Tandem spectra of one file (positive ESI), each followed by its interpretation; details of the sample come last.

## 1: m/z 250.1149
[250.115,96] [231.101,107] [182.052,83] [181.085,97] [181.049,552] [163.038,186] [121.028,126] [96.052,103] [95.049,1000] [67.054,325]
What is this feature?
C14H17O4+; most likely C14H16O4 as [M+H]+. No structure assigned. The selected precursor is its M+1 isotope peak. Confidence 0.76. It comes off at 4.9 min.

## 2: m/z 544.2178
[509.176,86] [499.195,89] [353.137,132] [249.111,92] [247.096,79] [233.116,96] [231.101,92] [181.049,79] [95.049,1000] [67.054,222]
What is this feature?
Fragments with one fitting formula: 95.049 C6H7O+, 67.054 C5H7+. Candidate ion formulas, none certain: C28H34NO10+, score 0.18. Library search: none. It comes off at 4.9 min.

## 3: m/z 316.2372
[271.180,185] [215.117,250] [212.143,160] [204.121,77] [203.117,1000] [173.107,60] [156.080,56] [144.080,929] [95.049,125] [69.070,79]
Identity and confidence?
C19H30N3O+; most likely C19H29N3O as [M+H]+. No structure assigned. Likely class: Indoles and derivatives. Confidence 0.90. It comes off at 4.9 min.
Peak assignments: 271.180 = C17H23N2O+ (C2H7N lost) | 215.117 = C13H15N2O+ | 212.143 = C15H18N+ | 203.117 = C12H15N2O+ | 173.107 = C11H13N2+ | 156.080 = C11H10N+ | 144.080 = C10H10N+ | 95.049 = C6H7O+ | 69.070 = C5H9+

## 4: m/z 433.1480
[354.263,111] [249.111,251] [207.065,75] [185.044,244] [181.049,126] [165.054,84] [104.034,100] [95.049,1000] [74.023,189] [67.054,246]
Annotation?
Best ion formula, uncertain: C22H25O9+. Confidence 0.83. It comes off at 5.0 min.
Peak assignments: 249.111 = C14H17O4+ | 207.065 = C11H11O4+ | 185.044 = C8H9O5+ | 181.049 = C9H9O4+ | 165.054 = C9H9O3+ | 95.049 = C6H7O+ | 67.054 = C5H7+

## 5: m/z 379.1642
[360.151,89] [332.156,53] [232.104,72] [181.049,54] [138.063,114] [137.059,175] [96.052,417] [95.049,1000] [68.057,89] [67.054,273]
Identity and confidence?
C22H23N2O4+; most likely C22H22N2O4 as [M+H]+. No structure assigned. Confidence 0.83. It comes off at 5.0 min.
Peak assignments: 181.049 = C9H9O4+ | 137.059 = C8H9O2+ | 95.049 = C6H7O+ | 67.054 = C5H7+

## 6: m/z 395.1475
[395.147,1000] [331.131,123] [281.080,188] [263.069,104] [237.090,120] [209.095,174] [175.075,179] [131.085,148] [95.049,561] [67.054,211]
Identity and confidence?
Best ion formula, uncertain: C23H23O6+. Confidence 0.81. It comes off at 5.0 min.
Peak assignments: 395.147 = C23H23O6+ precursor | 331.131 = C22H19O3+ (CH2O2 + H2O lost) | 281.080 = C17H13O4+ | 263.069 = C17H11O3+ | 237.090 = C16H13O2+ | 209.095 = C15H13O+ | 175.075 = C11H11O2+ | 131.085 = C10H11+ | 95.049 = C6H7O+ | 67.054 = C5H7+

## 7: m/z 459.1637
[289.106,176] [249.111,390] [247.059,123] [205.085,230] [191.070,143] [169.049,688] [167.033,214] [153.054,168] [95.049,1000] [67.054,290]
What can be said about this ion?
Best ion formula, uncertain: C24H27O9+. Confidence 0.58. It comes off at 5.0 min.
Peak assignments: 289.106 = C16H17O5+ | 249.111 = C14H17O4+ | 247.059 = C13H11O5+ | 205.085 = C12H13O3+ | 191.070 = C11H11O3+ | 169.049 = C8H9O4+ | 167.033 = C8H7O4+ | 153.054 = C8H9O3+ | 95.049 = C6H7O+ | 67.054 = C5H7+

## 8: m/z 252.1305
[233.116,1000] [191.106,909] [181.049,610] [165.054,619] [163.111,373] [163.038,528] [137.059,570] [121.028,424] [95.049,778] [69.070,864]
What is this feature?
C14H19O4+; most likely C14H18O4 as [M+H]+. No structure assigned. The selected precursor is its M+1 isotope peak. Confidence 0.72. It comes off at 5.0 min.

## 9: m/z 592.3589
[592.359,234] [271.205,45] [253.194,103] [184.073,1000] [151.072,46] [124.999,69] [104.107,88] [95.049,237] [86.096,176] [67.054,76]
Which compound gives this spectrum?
Best ion formula, uncertain: C29H55NO9P+. Confidence 0.66. It comes off at 5.1 min.
Peak assignments: 592.359 = C29H55NO9P+ precursor | 271.205 = C19H27O+ | 253.194 = C19H25+ | 184.073 = C5H15NO4P+ | 124.999 = C2H6O4P+ | 104.107 = C5H14NO+ | 95.049 = C6H7O+ | 86.096 = C5H12N+ | 67.054 = C5H7+

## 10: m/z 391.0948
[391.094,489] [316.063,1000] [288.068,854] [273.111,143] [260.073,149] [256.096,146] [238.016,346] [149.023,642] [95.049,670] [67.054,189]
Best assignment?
Best ion formula, uncertain: C18H19N2O6S+. Confidence 0.57. It comes off at 5.1 min.
Peak assignments: 391.094 = C18H19N2O6S+ precursor | 316.063 = C16H14NO4S+ (C2H5NO2 lost) | 288.068 = C15H14NO3S+ | 273.111 = C16H17O4+ | 260.073 = C14H14NO2S+ | 256.096 = C15H14NO3+ | 238.016 = C10H8NO4S+ | 149.023 = C8H5O3+ | 95.049 = C6H7O+ | 67.054 = C5H7+

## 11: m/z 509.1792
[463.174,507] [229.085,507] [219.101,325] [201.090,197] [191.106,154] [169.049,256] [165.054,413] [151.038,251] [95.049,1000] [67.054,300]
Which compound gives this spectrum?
Best ion formula, uncertain: C28H29O9+. Confidence 0.84. It comes off at 5.1 min.
Peak assignments: 463.174 = C27H27O7+ (CH2O2 lost) | 229.085 = C14H13O3+ | 219.101 = C13H15O3+ | 201.090 = C13H13O2+ | 191.106 = C12H15O2+ | 169.049 = C8H9O4+ | 165.054 = C9H9O3+ | 151.038 = C8H7O3+ | 95.049 = C6H7O+ | 67.054 = C5H7+

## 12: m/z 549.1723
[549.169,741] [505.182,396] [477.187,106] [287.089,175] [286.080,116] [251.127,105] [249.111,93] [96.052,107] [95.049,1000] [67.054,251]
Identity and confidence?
Precursor loses CO2 to 505.182. Fragments with one fitting formula: 95.049 C6H7O+, 67.054 C5H7+. Candidate ion formulas, none certain: C28H30NaO10+, score 0.10. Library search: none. It comes off at 5.1 min.

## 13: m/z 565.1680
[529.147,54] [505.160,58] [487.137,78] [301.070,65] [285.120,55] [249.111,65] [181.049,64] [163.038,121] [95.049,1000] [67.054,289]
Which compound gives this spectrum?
Fragments with one fitting formula: 95.049 C6H7O+, 67.054 C5H7+. No formula scored well. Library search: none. It comes off at 5.2 min.

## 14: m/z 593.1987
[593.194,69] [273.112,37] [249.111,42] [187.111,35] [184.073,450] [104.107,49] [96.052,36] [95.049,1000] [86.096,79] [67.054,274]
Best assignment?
Fragments with one fitting formula: 95.049 C6H7O+, 86.096 C5H12N+, 67.054 C5H7+. Candidate ion formulas, none certain: C31H30N4NaO7+, score 0.15. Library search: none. It comes off at 5.2 min.

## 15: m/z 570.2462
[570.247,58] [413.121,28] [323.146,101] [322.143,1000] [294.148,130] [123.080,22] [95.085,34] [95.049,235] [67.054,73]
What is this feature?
Fragments with one fitting formula: 95.049 C6H7O+, 67.054 C5H7+. Candidate ion formulas, none certain: C26H40N3O9S+, score 0.09. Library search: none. It comes off at 5.2 min.

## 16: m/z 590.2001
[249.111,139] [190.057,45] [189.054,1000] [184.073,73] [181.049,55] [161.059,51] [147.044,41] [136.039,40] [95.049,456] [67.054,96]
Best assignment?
Candidate ion formulas, none certain: C32H32NO10+, score 0.60. Under C32H32NO10+: assigned ions: 249.111 C14H17O4+, 189.054 C11H9O3+, 181.049 C9H9O4+, 161.059 C10H9O2+, 147.044 C9H7O2+, 136.039 C7H6NO2+, 95.049 C6H7O+, 67.054 C5H7+. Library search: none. It comes off at 5.3 min.

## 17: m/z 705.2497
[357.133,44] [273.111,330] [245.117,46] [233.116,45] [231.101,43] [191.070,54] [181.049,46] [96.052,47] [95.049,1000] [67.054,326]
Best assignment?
Fragments with one fitting formula: 95.049 C6H7O+, 67.054 C5H7+. Candidate ion formulas, none certain: C38H41O13+, score 0.44; C36H42NaO13+, score 0.15. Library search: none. It comes off at 5.3 min.

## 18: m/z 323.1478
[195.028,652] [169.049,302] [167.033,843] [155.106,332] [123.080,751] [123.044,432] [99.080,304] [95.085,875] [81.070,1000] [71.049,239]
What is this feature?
Tentatively COC1CCCC(C)OC(=O)Cc2cc(O)cc(O)c2C(=O)C1 (C17H22O6, [M+H]+). Confidence 0.58. It comes off at 5.4 min.
Ranked candidates for C17H22O6 [M+H]+: COC1CCCC(C)OC(=O)Cc2cc(O)cc(O)c2C(=O)C1, p=58% | COC1CCC(=O)c2c(O)cc(O)cc2CC(=O)OC(C)CC1, p=5% | none of these, p=37%
Peak assignments: 195.028 = C9H7O5+ | 169.049 = C8H9O4+ | 167.033 = C8H7O4+ | 155.106 = C9H15O2+ | 123.080 = C8H11O+ | 123.044 = C7H7O2+ | 99.080 = C6H11O+ | 95.085 = C7H11+ | 81.070 = C6H9+ | 71.049 = C4H7O+

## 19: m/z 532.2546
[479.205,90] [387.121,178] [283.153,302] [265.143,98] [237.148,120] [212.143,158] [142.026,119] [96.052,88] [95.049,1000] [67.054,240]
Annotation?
Fragments with one fitting formula: 95.049 C6H7O+, 67.054 C5H7+. No formula scored well. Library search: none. It comes off at 5.4 min.

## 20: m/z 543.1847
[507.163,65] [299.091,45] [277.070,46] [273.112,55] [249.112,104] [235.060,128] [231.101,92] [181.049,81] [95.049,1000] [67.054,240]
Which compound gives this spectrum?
C28H31O11+; most likely C28H30O11 as [M+H]+. No structure assigned. Confidence 0.76. It comes off at 5.5 min.
Peak assignments: 507.163 = C28H27O9+ (2 H2O lost) | 299.091 = C17H15O5+ | 277.070 = C14H13O6+ | 273.112 = C16H17O4+ | 249.112 = C14H17O4+ | 235.060 = C12H11O5+ | 231.101 = C14H15O3+ | 181.049 = C9H9O4+ | 95.049 = C6H7O+ | 67.054 = C5H7+

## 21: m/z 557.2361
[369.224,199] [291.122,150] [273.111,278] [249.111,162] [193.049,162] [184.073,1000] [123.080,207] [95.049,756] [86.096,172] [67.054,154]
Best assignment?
Fragments with one fitting formula: 123.080 C8H11O+, 95.049 C6H7O+, 86.096 C5H12N+, 67.054 C5H7+. No formula scored well. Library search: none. It comes off at 5.6 min.

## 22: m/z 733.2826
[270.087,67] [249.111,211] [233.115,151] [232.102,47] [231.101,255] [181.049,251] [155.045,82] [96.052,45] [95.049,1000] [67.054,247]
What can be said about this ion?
Fragments with one fitting formula: 155.045 C6H7N2O3+, 95.049 C6H7O+, 67.054 C5H7+. No formula scored well. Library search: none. It comes off at 5.6 min.

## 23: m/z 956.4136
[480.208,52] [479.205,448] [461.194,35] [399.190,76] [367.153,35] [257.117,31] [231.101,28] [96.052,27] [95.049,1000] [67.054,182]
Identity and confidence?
Fragments with one fitting formula: 95.049 C6H7O+, 67.054 C5H7+. No formula scored well. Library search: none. It comes off at 5.7 min.

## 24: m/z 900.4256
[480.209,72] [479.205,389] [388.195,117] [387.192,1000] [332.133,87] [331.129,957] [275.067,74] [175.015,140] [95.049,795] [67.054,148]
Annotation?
Fragments with one fitting formula: 95.049 C6H7O+, 67.054 C5H7+. No formula scored well. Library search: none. It comes off at 5.7 min.

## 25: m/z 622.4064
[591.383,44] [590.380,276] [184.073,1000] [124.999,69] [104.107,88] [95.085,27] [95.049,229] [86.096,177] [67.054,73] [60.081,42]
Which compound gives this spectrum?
Likely the lipid PC 23:1;O (C31H60NO9P, [M+H]+). Confidence 0.81. It comes off at 5.7 min.
Peak assignments: 590.380 = C30H57NO8P+ (CH4O lost) | 184.073 = C5H15NO4P+ | 124.999 = C2H6O4P+ | 104.107 = C5H14NO+ | 95.049 = C6H7O+ | 86.096 = C5H12N+ | 67.054 = C5H7+ | 60.081 = C3H10N+

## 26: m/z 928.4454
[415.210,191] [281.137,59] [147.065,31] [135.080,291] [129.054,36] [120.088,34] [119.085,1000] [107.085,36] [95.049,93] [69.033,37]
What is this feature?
Fragments with one fitting formula: 135.080 C9H11O+, 119.085 C9H11+, 95.049 C6H7O+. No formula scored well. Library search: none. It comes off at 5.8 min.

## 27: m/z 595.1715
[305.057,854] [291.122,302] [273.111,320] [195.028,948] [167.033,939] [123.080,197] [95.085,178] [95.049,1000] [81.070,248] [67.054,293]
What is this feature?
Fragments with one fitting formula: 123.080 C8H11O+, 95.085 C7H11+, 95.049 C6H7O+, 81.070 C6H9+, 67.054 C5H7+. Candidate ion formulas, none certain: C21H31N4O16+, score 0.28; C31H32O10P+, score 0.10. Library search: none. It comes off at 5.8 min.

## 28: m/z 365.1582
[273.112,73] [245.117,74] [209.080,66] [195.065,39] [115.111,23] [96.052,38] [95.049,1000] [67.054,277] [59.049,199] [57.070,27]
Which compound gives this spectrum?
Best ion formula, uncertain: C19H25O7+. Confidence 0.58. It comes off at 5.8 min.
Peak assignments: 273.112 = C16H17O4+ (C3H8O3 lost) | 245.117 = C15H17O3+ | 209.080 = C11H13O4+ | 95.049 = C6H7O+ | 67.054 = C5H7+ | 59.049 = C3H7O+

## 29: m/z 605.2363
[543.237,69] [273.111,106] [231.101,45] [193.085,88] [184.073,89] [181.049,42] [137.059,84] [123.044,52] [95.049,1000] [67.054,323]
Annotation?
Best ion formula, uncertain: C34H37O10+. Confidence 0.81. It comes off at 5.8 min.
Peak assignments: 543.237 = C33H35O7+ (CH2O3 lost) | 273.111 = C16H17O4+ | 231.101 = C14H15O3+ | 193.085 = C11H13O3+ | 181.049 = C9H9O4+ | 137.059 = C8H9O2+ | 123.044 = C7H7O2+ | 95.049 = C6H7O+ | 67.054 = C5H7+

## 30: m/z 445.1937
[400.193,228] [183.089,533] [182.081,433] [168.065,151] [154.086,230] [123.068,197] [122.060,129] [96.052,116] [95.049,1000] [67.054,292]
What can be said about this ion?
Fragments with one fitting formula: 168.065 C8H10NO3+, 154.086 C8H12NO2+, 122.060 C7H8NO+, 95.049 C6H7O+, 67.054 C5H7+. Candidate ion formulas, none certain: C21H30N2NaO7+, score 0.08. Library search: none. It comes off at 5.8 min.

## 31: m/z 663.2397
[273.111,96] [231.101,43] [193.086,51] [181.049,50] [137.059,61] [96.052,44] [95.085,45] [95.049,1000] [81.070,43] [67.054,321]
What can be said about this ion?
Candidate ion formulas, none certain: C36H39O12+, score 0.57; C34H40NaO12+, score 0.24. Top candidate: [M+H]+ of C36H38O12. Under C36H39O12+: peaks explained: 273.111 C16H17O4+, 231.101 C14H15O3+, 193.086 C11H13O3+, 181.049 C9H9O4+, 137.059 C8H9O2+, 95.085 C7H11+, 95.049 C6H7O+, 81.070 C6H9+, 67.054 C5H7+. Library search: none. It comes off at 5.9 min.

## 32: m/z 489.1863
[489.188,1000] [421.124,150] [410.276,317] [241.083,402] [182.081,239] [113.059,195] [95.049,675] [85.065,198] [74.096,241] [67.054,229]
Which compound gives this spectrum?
C27H30NaO7+; most likely C27H30O7 as [M+Na]+. No structure assigned. This ion alone may not settle the call. Confidence 0.89. It comes off at 5.9 min.
Peak assignments: 489.188 = C27H30NaO7+ precursor | 421.124 = C22H22NaO7+ (C5H8 lost) | 241.083 = C13H14NaO3+ | 113.059 = C6H9O2+ | 95.049 = C6H7O+ | 85.065 = C5H9O+ | 67.054 = C5H7+

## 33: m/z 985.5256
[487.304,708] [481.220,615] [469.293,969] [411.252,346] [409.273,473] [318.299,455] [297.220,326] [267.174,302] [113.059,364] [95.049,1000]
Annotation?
Fragments with one fitting formula: 113.059 C6H9O2+, 95.049 C6H7O+. No formula scored well. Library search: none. It comes off at 6.0 min.

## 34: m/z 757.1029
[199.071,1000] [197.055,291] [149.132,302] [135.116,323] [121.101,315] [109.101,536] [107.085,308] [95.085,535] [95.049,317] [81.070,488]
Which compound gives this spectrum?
Fragments with one fitting formula: 149.132 C11H17+, 135.116 C10H15+, 121.101 C9H13+, 109.101 C8H13+, 107.085 C8H11+, 95.085 C7H11+, 95.049 C6H7O+, 81.070 C6H9+. No formula scored well. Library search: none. It comes off at 6.0 min.

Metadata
Organism listed for the study: Alternaria
Mass spectrometer: Q Exactive
Run details: time: 3 weeks; method: C18 reverse phase, positive ESI, Q Exactive; material: fungal culture extract; extract: ethyl acetate
Data set: Chemical and Genetic Fungal Diversity
